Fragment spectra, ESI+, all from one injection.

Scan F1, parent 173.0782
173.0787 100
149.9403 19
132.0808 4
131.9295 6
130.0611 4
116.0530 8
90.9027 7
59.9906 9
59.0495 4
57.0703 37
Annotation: Reads as inorganic or metal-containing ion. A better scan would help confirm this. tR 11.0 min.

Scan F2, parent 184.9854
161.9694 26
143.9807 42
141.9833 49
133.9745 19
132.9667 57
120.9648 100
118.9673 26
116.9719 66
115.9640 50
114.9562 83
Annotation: Reads as inorganic or metal-containing ion. tR 11.0 min.

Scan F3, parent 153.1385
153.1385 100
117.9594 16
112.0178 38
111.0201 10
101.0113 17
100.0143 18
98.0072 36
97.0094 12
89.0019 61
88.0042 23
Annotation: Tentative composition C9H17N2+. This ion alone may not settle the call. Much of the strong signal is not assigned to this ion. tR 11.0 min.

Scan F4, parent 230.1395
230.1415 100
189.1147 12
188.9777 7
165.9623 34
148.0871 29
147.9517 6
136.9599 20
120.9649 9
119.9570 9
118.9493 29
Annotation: Tentative composition C12H16N5+. A better scan would help confirm this. tR 11.0 min.

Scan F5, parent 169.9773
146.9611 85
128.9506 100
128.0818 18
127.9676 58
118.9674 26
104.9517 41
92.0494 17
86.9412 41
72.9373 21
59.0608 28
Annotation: Reads as inorganic or metal-containing ion. tR 11.0 min.

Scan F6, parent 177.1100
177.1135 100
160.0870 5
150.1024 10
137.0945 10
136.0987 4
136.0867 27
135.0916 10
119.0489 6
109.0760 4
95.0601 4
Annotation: By mass alone: 109.0760 C6H9N2+, 95.0601 C5H7N2+. tR 11.1 min.

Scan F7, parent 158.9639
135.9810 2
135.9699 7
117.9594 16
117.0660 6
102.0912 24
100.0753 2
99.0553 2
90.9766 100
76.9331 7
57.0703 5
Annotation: Reads as inorganic or metal-containing ion. tR 11.1 min.

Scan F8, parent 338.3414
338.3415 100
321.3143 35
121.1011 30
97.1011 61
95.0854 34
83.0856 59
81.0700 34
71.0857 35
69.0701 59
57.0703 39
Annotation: Likely formula C22H43NO ([M+H]+, ion C22H44NO+). Class: Fatty Acyls. tR 11.1 min.
Fragment ions: 338.3415: C22H44NO+ (precursor) | 321.3143: C22H41O+ | 121.1011: C9H13+ | 97.1011: C7H13+ | 95.0854: C7H11+ | 83.0856: C6H11+ | 81.0700: C6H9+ | 71.0857: C5H11+ | 69.0701: C5H9+ | 57.0703: C4H9+

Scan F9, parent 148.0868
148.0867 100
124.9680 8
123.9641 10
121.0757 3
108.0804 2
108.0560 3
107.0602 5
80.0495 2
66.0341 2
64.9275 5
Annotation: Ion formula C8H10N3+; adduct and structure open. tR 11.1 min.

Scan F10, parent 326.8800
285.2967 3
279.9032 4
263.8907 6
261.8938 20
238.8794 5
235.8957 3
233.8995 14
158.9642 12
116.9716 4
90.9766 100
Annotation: Reads as inorganic or metal-containing ion. tR 11.1 min.

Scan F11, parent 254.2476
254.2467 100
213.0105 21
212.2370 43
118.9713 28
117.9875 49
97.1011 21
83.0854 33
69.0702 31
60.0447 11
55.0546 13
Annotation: Ion formula C16H32NO+; adduct and structure open. tR 11.1 min.
Candidates, with the chance of each: 0.24 N-(3-hydroxytetradecan-2-yl)acetamide, CCCCCCCCCCCC(O)C(C)NC(C)=O as [M+H-H2O]+ | 0.15 N-[(Z)-tetradec-9-enyl]acetamide, CCCCC=CCCCCCCCCNC(C)=O as [M+H]+ | 0.61 none of these
Fragment ions: 254.2467: C16H32NO+ (precursor) | 212.2370: C14H30N+ | 97.1011: C7H13+ | 83.0854: C6H11+ | 69.0702: C5H9+ | 60.0447: C2H6NO+ | 55.0546: C4H7+

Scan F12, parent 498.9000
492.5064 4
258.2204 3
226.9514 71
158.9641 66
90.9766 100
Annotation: Likely salt cluster ion: C7H3O10F6Na6+. tR 11.2 min.

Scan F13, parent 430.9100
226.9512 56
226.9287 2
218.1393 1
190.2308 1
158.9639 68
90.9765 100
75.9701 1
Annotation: Reads as inorganic or metal-containing ion. tR 11.2 min.

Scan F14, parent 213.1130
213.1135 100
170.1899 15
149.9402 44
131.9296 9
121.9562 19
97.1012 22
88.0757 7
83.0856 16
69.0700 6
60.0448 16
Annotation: Ion formula C12H13N4+; adduct and structure open. This ion alone may not settle the call. tR 11.2 min.

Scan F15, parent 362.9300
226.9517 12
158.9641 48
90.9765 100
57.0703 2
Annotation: Likely salt cluster ion: C5H5O10Na6+. tR 11.2 min.

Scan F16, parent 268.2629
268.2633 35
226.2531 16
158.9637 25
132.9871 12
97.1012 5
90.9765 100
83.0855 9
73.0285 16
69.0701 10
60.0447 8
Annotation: Tentative composition C17H34NO+. The call may need more than this one scan. Much of the strong signal is not assigned to this ion. tR 11.2 min.

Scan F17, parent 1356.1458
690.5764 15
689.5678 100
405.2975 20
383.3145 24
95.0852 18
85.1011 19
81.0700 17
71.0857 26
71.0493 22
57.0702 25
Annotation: Ion formula C82H156NaO12+; adduct and structure open. Class: Glycerolipids. This ion alone may not settle the call. tR 11.2 min.
Fragment ions: 95.0852: C7H11+ | 85.1011: C6H13+ | 81.0700: C6H9+ | 71.0857: C5H11+ | 71.0493: C4H7O+ | 57.0702: C4H9+

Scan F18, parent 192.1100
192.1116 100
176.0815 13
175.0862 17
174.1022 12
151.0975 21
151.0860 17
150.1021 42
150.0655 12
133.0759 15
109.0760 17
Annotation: Ranked ion formulas (unconfirmed): C8H15N3NaO+ 0.11. By mass alone: 109.0760 C6H9N2+. tR 11.2 min.

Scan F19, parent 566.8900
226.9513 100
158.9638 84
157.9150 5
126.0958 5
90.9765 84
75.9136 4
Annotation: Reads as inorganic or metal-containing ion. tR 11.3 min.

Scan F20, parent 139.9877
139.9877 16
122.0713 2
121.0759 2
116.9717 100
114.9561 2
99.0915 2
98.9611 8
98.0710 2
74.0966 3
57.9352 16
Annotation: Likely nickel adduct ion: NiC4H6N2+. tR 11.3 min.

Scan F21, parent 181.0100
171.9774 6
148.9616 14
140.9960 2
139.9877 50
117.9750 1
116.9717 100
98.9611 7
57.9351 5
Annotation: Reads as inorganic or metal-containing ion. tR 11.3 min.

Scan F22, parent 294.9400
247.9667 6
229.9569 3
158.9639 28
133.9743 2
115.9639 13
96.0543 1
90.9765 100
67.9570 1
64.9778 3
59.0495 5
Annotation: Reads as inorganic or metal-containing ion. tR 11.5 min.

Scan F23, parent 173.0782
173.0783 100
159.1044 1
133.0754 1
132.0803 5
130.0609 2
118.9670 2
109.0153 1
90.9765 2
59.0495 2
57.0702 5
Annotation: Tentative composition C6H14NaO4+. tR 11.5 min.

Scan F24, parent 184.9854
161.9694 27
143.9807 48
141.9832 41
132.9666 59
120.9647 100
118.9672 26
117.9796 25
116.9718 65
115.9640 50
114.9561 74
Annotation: Reads as inorganic or metal-containing ion. tR 11.5 min.

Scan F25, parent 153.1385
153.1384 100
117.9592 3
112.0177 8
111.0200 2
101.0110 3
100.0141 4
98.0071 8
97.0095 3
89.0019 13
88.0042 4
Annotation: Ion formula C9H17N2+; adduct and structure open. This ion alone may not settle the call. tR 11.5 min.

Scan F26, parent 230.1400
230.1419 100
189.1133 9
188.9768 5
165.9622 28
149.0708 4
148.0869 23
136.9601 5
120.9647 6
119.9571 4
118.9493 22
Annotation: Tentative composition C12H16N5+. This ion alone may not settle the call. tR 11.5 min.

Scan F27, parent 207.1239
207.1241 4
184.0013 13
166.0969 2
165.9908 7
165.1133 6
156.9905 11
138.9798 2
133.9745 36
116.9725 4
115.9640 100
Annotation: Tentative composition C10H15N4O+. This ion alone may not settle the call. Much of the strong signal is not assigned to this ion. tR 11.5 min.

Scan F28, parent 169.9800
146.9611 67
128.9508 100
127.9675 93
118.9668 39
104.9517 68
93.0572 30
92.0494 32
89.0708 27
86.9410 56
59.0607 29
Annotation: Reads as inorganic or metal-containing ion. tR 11.6 min.

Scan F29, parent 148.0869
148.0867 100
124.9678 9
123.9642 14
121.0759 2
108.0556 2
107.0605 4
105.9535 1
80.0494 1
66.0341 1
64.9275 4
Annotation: Likely formula C8H9N3 ([M+H]+, ion C8H10N3+). tR 11.6 min.

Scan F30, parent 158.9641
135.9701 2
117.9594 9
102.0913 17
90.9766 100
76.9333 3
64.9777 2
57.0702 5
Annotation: Reads as inorganic or metal-containing ion. tR 11.6 min.

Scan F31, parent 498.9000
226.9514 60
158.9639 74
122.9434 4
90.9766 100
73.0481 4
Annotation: Likely salt cluster ion: C7H3O10F6Na6+. tR 11.7 min.

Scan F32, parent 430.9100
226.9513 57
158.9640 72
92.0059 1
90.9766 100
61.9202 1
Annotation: Reads as inorganic or metal-containing ion. tR 11.7 min.

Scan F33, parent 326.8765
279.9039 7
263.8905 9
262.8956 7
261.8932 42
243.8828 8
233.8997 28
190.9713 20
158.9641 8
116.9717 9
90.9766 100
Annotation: Reads as inorganic or metal-containing ion. tR 11.7 min.

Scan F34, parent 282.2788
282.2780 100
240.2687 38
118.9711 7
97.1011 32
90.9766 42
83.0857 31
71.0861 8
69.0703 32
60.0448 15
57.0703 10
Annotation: Ion formula C18H36NO+; adduct and structure open. tR 11.7 min.
Candidates, with the chance of each: 0.13 CCCCCCC=CCCCCCCCCNC(C)=O as [M+H]+ (in silico) | 0.08 N-[(2S,3R)-3-hydroxyhexadecan-2-yl]acetamide, CCCCCCCCCCCCCC(O)C(C)NC(C)=O as [M+H-H2O]+ | 0.79 none of these
Fragment ions: 282.2780: C18H36NO+ (precursor) | 240.2687: C16H34N+ | 97.1011: C7H13+ | 83.0857: C6H11+ | 71.0861: C5H11+ | 69.0703: C5H9+ | 60.0448: C2H6NO+ | 57.0703: C4H9+

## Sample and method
Mass spectrometer: Q Exactive
This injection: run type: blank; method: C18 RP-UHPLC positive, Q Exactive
Project: cheese cultures - Jan 2018
